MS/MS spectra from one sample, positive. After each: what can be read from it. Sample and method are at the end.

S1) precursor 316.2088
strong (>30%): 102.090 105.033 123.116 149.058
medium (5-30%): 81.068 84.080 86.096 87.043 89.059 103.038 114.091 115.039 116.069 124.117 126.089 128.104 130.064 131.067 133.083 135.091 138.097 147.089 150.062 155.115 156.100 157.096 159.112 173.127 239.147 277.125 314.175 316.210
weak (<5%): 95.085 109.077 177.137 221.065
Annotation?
Ion formula probably C16H30NO5+. This scan alone may not settle the call. Estimated probability 0.70. Elutes at 2.1 min.
Peaks:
  81.068 = C6H9+
  84.080 = C5H10N+
  86.096 = C5H12N+
  87.043 = C4H7O2+
  89.059 = C4H9O2+
  95.085 = C7H11+
  102.090 = C5H12NO+
  103.038 = C4H7O3+
  105.033 = C7H5O+
  114.091 = C6H12NO+
  115.039 = C5H7O3+
  116.069 = C5H10NO2+
  123.116 = C9H15+
  130.064 = C9H8N+
  316.210 = C16H30NO5+ (precursor)
Ranked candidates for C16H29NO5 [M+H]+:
  0.13 COC(=O)CCC(=O)OCCN1C(C)(C)CC(O)CC1(C)C
  0.03 COC(=O)CCC(=O)OC1CC(C)(C)N(CCO)C(C)(C)C1 (in silico)
  0.84 not listed

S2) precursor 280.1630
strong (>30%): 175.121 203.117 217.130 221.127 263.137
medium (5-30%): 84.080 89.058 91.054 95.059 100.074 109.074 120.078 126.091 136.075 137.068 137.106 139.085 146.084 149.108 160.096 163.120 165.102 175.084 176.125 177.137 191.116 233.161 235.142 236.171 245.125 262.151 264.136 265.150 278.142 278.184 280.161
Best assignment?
Losses from the precursor: NH3 to 263.137, H2O + NH3 to 245.125, CO2 to 236.171, CH3NO to 235.142. Low-mass fragments fit 84.080 C5H10N+. Formula candidates: C12H23N3NaO3+ (89% of fragment height). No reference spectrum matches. Elutes at 2.1 min.

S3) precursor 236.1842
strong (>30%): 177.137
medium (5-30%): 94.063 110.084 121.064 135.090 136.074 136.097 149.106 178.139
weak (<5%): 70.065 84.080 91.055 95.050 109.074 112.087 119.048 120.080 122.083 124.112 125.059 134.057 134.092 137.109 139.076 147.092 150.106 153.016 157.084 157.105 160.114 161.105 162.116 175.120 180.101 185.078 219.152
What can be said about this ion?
Formula candidates: C11H26NO4+ (69% of fragment height). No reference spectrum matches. Elutes at 2.1 min.

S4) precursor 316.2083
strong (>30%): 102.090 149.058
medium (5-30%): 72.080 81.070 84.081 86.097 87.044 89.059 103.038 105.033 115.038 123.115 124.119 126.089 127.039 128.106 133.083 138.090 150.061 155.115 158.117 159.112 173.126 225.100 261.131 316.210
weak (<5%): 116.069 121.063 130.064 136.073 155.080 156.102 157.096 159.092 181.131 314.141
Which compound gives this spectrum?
Low-mass fragments fit 103.038 C4H7O3+, 89.059 C4H9O2+, 87.044 C4H7O2+, 86.097 C5H12N+, 84.081 C5H10N+, 72.080 C4H10N+. No confident formula. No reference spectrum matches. Elutes at 2.1 min.

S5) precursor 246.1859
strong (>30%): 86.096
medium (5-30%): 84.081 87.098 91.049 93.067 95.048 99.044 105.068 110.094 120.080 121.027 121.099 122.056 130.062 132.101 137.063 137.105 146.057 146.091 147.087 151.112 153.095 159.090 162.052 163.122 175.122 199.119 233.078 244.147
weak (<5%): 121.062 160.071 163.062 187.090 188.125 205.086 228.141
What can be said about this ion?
Ion formula probably C16H24NO+. Estimated probability 0.55. Elutes at 2.1 min.
Peaks:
  84.081 = C5H10N+
  86.096 = C5H12N+
  95.048 = C6H7O+
  105.068 = C8H9+
  120.080 = C8H10N+
  151.112 = C10H15O+ loss of C6H9N

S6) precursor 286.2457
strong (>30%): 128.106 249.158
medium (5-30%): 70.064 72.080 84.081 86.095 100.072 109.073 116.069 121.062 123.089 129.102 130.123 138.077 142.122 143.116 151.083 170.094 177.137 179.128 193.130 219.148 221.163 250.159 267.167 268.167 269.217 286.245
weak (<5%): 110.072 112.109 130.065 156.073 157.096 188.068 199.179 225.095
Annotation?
Low-mass fragments fit 116.069 C5H10NO2+, 86.095 C5H12N+, 84.081 C5H10N+, 72.080 C4H10N+, 70.064 C4H8N+. No confident formula. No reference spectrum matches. Elutes at 2.1 min.

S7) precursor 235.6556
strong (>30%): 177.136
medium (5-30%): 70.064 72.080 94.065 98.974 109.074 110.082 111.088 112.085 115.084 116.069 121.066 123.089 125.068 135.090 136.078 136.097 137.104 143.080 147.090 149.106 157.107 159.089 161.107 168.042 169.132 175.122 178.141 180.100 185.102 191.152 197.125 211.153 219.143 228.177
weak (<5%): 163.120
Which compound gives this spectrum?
No confident formula. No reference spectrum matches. Elutes at 2.2 min.

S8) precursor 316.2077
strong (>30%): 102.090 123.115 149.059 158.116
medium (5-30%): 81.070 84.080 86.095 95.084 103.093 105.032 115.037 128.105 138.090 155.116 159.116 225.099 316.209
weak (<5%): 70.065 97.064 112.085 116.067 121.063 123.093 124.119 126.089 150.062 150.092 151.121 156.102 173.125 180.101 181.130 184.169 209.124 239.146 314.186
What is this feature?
Low-mass fragments fit 86.095 C5H12N+, 84.080 C5H10N+. No confident formula. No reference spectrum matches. Elutes at 2.2 min.

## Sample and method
Sample origin: Homo sapiens
MS platform: impact
Study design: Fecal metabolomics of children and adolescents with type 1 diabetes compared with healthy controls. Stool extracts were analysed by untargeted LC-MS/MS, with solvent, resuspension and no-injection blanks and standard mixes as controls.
Run details: material: feces; extract: methanol-water (1:1); clinical group: healthy; method: C18 reverse phase, positive ESI, Bruker Maxis Impact
Data set: SEED Grants - - Fecal
Keywords: GNPS, SEED Grants, Metabolomics, Fecal
